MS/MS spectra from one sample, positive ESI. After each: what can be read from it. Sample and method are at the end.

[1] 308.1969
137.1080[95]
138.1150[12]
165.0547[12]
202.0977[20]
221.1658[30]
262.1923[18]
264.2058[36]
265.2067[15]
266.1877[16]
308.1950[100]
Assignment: Mass differences fit C2H2O to 266.1877, CH2O2 to 262.1923. Fragments with one fitting formula: 137.1080 C8H13N2+. Observed at 49 s.

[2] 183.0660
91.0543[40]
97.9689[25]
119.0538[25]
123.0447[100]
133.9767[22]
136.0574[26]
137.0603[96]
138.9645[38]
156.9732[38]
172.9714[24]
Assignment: Ion formula C9H11O4+; adduct and structure open. This scan alone may not settle the call. Some main peaks are unassigned, so the spectrum may be mixed. Observed at 68 s.

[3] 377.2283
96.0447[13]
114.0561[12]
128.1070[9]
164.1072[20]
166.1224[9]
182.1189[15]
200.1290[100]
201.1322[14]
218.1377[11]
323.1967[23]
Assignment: C17H33N2O7+; most likely C17H32N2O7 as [M+H]+. No structure assigned. Observed at 138 s.
Peak assignments: 96.0447 C5H6NO+ | 114.0561 C5H8NO2+ | 128.1070 C7H14NO+ | 164.1072 C10H14NO+ | 166.1224 C10H16NO+ | 182.1189 C10H16NO2+ | 200.1290 C10H18NO3+ | 323.1967 C17H27N2O4+ (loss of 3 H2O)

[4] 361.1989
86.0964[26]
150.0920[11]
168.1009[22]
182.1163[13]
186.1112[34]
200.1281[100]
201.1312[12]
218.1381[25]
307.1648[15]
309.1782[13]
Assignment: Fragments with one fitting formula: 150.0920 C9H12NO+, 86.0964 C5H12N+. Often a marker: 86.0964 (leucine or isoleucine immonium); isomers are possible. Observed at 82 s.

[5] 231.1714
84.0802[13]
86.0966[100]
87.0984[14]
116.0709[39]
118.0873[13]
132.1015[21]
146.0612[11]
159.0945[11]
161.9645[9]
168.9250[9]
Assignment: Fragments with one fitting formula: 116.0709 C5H10NO2+, 86.0966 C5H12N+. Often a marker: 86.0966 (leucine or isoleucine immonium); isomers are possible. Observed at 50 s.

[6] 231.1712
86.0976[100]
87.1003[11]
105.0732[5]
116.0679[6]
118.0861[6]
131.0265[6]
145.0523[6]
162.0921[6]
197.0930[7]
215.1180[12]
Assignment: Best ion formula, uncertain: C11H23N2O3+. This scan alone may not settle the call. Observed at 42 s.

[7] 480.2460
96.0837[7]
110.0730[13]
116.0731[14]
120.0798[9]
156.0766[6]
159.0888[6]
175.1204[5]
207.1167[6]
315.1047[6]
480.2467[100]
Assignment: Ion formula C25H35N3NaO5+; adduct and structure open. This ion alone may not settle the call. Observed at 175 s.

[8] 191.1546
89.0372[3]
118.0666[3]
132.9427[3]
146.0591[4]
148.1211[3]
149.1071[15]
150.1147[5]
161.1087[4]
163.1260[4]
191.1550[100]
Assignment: Best ion formula, uncertain: C12H19N2+. This scan alone may not settle the call. Observed at 122 s.

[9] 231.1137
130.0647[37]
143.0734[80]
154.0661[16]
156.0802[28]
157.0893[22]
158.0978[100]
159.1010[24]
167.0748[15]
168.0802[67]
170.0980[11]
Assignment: Ion formula C13H15N2O2+; adduct and structure open. Observed at 144 s.
Peak assignments: 130.0647 C9H8N+ | 143.0734 C10H9N+• | 154.0661 C11H8N+ (loss of C2H7NO2) | 156.0802 C11H10N+ (loss of C2H5NO2) | 157.0893 C11H11N+• | 168.0802 C12H10N+ (loss of CH5NO2)

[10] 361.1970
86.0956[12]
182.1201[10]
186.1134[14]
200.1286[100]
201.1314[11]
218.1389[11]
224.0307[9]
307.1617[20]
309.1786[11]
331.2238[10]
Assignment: Best ion formula, uncertain: C16H29N2O7+. Observed at 85 s.
Peak assignments: 186.1134 C9H16NO3+ | 200.1286 C10H18NO3+ | 218.1389 C10H20NO4+

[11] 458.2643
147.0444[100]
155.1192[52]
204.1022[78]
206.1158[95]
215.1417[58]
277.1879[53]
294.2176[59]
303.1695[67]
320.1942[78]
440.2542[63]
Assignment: Mass differences fit H2O to 440.2542. Observed at 161 s.

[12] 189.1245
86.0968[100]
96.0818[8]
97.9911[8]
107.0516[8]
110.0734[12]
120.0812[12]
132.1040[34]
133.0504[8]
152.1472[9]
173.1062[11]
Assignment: Fragments with one fitting formula: 86.0968 C5H12N+. Often a marker: 86.0968 (leucine or isoleucine immonium); isomers are possible. Observed at 35 s.

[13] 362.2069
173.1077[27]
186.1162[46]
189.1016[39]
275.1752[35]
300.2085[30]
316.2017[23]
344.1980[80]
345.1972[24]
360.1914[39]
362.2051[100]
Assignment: Mass differences fit H2O to 344.1980, CH2O2 to 316.2017. Fragments with one fitting formula: 173.1077 C11H13N2+. Observed at 162 s.

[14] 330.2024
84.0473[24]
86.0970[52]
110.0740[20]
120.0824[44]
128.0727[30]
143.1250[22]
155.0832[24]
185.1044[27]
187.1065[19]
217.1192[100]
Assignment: Best ion formula, uncertain: C15H28N3O5+. Observed at 60 s.

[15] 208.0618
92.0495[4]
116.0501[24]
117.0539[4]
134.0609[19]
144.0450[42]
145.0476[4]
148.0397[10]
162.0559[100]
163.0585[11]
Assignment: Mass differences fit CH2O2 to 162.0559, CH2O2 + H2O to 144.0450, C2H2O3 to 134.0609. Fragments with one fitting formula: 116.0501 C8H6N+. Observed at 95 s.

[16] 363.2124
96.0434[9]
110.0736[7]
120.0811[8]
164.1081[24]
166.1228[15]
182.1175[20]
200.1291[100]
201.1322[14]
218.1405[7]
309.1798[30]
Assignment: Best ion formula, uncertain: C16H31N2O7+. Observed at 56 s.
Peak assignments: 120.0811 C8H10N+ | 164.1081 C10H14NO+ | 166.1228 C10H16NO+ | 182.1175 C10H16NO2+ | 200.1291 C10H18NO3+
Possible structures for C16H30N2O7 [M+H]+ (probability): CC(C)C(NC(=O)C(NCC1(O)OCCC(O)C1O)C(C)C)C(=O)O (in silico), p=17% | something else, p=83%

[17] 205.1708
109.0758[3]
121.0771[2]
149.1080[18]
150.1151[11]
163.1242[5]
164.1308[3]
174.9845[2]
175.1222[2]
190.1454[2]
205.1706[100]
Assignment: C13H21N2+; most likely C13H20N2 as [M+H]+. No structure assigned. This scan alone may not settle the call. Observed at 164 s.
Peak assignments: 109.0758 C6H9N2+ (loss of C7H12) | 121.0771 C7H9N2+ (loss of C6H12) | 149.1080 C9H13N2+ (loss of C4H8) | 150.1151 C9H14N2+• | 163.1242 C10H15N2+ (loss of C3H6) | 164.1308 C10H16N2+• | 205.1706 precursor

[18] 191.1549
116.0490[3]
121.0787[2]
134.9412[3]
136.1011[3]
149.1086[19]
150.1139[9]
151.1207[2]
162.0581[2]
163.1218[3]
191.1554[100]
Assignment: Best ion formula, uncertain: C12H19N2+. This scan alone may not settle the call. Observed at 107 s.

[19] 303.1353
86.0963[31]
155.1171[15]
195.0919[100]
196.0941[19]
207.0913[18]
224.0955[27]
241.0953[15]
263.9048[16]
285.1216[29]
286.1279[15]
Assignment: Best ion formula, uncertain: C16H19N2O4+. This scan alone may not settle the call. Observed at 132 s.

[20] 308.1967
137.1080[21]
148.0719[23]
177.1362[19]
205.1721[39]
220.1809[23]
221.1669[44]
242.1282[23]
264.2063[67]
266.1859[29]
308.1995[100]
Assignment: Mass differences fit C2H2O to 266.1859, CO2 to 264.2063. Fragments with one fitting formula: 137.1080 C8H13N2+. Observed at 123 s.

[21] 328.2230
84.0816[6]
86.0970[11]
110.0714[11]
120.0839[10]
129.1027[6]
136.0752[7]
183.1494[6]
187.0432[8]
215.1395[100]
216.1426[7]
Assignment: C16H30N3O4+; most likely C16H29N3O4 as [M+H]+. No structure assigned. Observed at 164 s.
Peak assignments: 84.0816 C5H10N+ | 86.0970 C5H12N+ | 110.0714 C5H8N3+ | 129.1027 C6H13N2O+ | 136.0752 C8H10NO+ | 183.1494 C10H19N2O+ | 215.1395 C10H19N2O3+
Possible structures for C16H29N3O4 [M+H]+ (probability): Ile-Pro-Val, CCC(C)C(N)C(=O)N1CCCC1C(=O)NC(C(=O)O)C(C)C, p=39% | Leu-Pro-Val, CC(C)CC(N)C(=O)N1CCCC1C(=O)NC(C(=O)O)C(C)C, p=3% | something else, p=58%

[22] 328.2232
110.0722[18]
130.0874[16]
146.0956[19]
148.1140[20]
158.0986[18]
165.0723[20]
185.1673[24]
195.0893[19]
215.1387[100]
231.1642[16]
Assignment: Best ion formula, uncertain: C16H30N3O4+. Observed at 165 s.

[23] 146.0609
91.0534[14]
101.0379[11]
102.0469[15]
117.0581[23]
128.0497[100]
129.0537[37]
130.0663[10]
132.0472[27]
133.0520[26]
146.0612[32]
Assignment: Mass differences fit H2O to 128.0497. Fragments with one fitting formula: 128.0497 C9H6N+. Observed at 155 s.

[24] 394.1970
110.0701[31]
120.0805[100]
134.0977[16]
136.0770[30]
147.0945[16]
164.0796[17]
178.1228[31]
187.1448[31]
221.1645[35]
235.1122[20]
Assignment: Best ion formula, uncertain: C19H28N3O6+. Observed at 149 s.
Peak assignments: 120.0805 C8H10N+ | 134.0977 C9H12N+ | 178.1228 C11H16NO+ | 187.1448 C9H19N2O2+ | 221.1645 C13H21N2O+ | 235.1122 C17H15O+
Possible structures for C19H27N3O6 [M+H]+ (probability): Asp-Phe-Leu, CC(C)CC(NC(=O)C(Cc1ccccc1)NC(=O)C(N)CC(=O)O)C(=O)O, p=5% | Leu-Phe-Asp, CC(C)CC(N)C(=O)NC(Cc1ccccc1)C(=O)NC(CC(=O)O)C(=O)O, p=5% | Asp-Leu-Phe, CC(C)CC(NC(=O)C(N)CC(=O)O)C(=O)NC(Cc1ccccc1)C(=O)O, p=5% | something else, p=85%

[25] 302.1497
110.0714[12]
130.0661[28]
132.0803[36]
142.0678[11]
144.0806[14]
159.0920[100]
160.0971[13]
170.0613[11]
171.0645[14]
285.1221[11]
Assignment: [M+H]+ of C16H19N3O3; probably trp-pro, NC(Cc1c[nH]c2ccccc12)C(=O)N1CCCC1C(=O)O or a near isomer. Observed at 169 s.
Peak assignments: 110.0714 C5H8N3+ | 130.0661 C9H8N+ | 132.0803 C9H10N+ | 144.0806 C10H10N+ | 159.0920 C10H11N2+ | 170.0613 C11H8NO+ | 171.0645 C6H9N3O3+•
Possible structures for C16H19N3O3 [M+H]+ (probability): trp-pro, NC(Cc1c[nH]c2ccccc12)C(=O)N1CCCC1C(=O)O, p=77% | something else, p=23%

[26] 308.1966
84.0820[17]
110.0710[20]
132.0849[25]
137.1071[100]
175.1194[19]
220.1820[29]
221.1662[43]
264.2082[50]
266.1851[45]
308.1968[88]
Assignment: Best ion formula, uncertain: C16H26N3O3+. Observed at 46 s.
Peak assignments: 110.0710 C5H8N3+ | 137.1071 C8H13N2+ | 220.1820 C13H22N3+ (loss of C3H4O3) | 221.1662 C13H21N2O+ (loss of C3H5NO2) | 264.2082 C15H26N3O+ (loss of CO2) | 308.1968 precursor

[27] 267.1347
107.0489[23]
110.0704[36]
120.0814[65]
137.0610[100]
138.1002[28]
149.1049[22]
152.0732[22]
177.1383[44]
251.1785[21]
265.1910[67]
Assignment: Fragments with one fitting formula: 120.0814 C8H10N+, 107.0489 C7H7O+. Often a marker: 120.0814 (phenylalanine immonium); isomers are possible. Observed at 59 s.

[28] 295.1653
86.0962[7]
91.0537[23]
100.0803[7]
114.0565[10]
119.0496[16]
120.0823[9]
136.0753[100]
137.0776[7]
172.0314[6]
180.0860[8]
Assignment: Tentatively H-Tyr-Leu-OH, CC(C)CC(NC(=O)C(N)Cc1ccc(O)cc1)C(=O)O or a related isomer (C15H22N2O4, [M+H]+). Observed at 119 s.
Peak assignments: 86.0962 C5H12N+ | 91.0537 C7H7+ | 119.0496 C8H7O+ | 136.0753 C8H10NO+

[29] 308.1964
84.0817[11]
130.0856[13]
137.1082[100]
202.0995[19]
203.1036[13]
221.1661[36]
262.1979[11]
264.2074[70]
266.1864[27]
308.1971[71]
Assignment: C16H26N3O3+; most likely C16H25N3O3 as [M+H]+. No structure assigned. This scan alone may not settle the call. Observed at 52 s.
Peak assignments: 84.0817 C5H10N+ | 130.0856 C6H12NO2+ | 137.1082 C8H13N2+ | 202.0995 C13H14O2+• | 221.1661 C13H21N2O+ (loss of C3H5NO2) | 264.2074 C15H26N3O+ (loss of CO2) | 266.1864 C14H24N3O2+ (loss of C2H2O) | 308.1971 precursor

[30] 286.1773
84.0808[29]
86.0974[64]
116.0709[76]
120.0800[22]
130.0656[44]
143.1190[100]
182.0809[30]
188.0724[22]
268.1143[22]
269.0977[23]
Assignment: Best ion formula, uncertain: C13H24N3O4+. This scan alone may not settle the call. Observed at 133 s.

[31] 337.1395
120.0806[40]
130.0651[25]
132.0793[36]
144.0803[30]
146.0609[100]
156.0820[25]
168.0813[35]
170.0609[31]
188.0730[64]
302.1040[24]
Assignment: C16H21N2O6+; most likely C16H20N2O6 as [M+H]+. No structure assigned. Observed at 60 s.
Peak assignments: 120.0806 C8H10N+ | 130.0651 C9H8N+ | 144.0803 C10H10N+ | 146.0609 C9H8NO+ | 156.0820 C11H10N+ | 168.0813 C12H10N+ | 170.0609 C11H8NO+ | 302.1040 C16H16NO5+ (loss of H2O + NH3)

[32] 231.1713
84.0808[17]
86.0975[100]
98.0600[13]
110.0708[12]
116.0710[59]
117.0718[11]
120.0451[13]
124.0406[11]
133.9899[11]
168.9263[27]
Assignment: C11H23N2O3+; most likely C11H22N2O3 as [M+H]+. No structure assigned. This scan alone may not settle the call. Observed at 54 s.
Peak assignments: 84.0808 C5H10N+ | 86.0975 C5H12N+ | 98.0600 C5H8NO+ | 116.0710 C5H10NO2+ | 120.0451 C7H6NO+

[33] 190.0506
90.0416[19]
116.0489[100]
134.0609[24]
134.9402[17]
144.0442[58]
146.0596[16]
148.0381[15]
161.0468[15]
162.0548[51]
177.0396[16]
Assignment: Ion formula C10H8NO3+; adduct and structure open. This scan alone may not settle the call. Observed at 94 s.
Peak assignments: 116.0489 C8H6N+ (loss of C2H2O3) | 134.0609 C8H8NO+ (loss of C2O2) | 144.0442 C9H6NO+ (loss of CH2O2) | 146.0596 C9H8NO+ (loss of CO2) | 161.0468 C9H7NO2+• | 162.0548 C9H8NO2+ (loss of CO)

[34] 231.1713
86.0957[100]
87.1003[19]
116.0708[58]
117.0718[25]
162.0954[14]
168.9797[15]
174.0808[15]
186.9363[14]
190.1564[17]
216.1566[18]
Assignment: Best ion formula, uncertain: C11H23N2O3+. This scan alone may not settle the call. Some main peaks are unassigned, so the spectrum may be mixed. Observed at 48 s.

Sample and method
Organism: Mus musculus
Mass spectrometer: maXis
This injection: material: feces; method: C18 reverse phase, positive ESI LC-MS/MS; time: day of treatment: d2; treatment: 2FL in drinking water; treatment stage: Treatment
Tags: Metabolomics
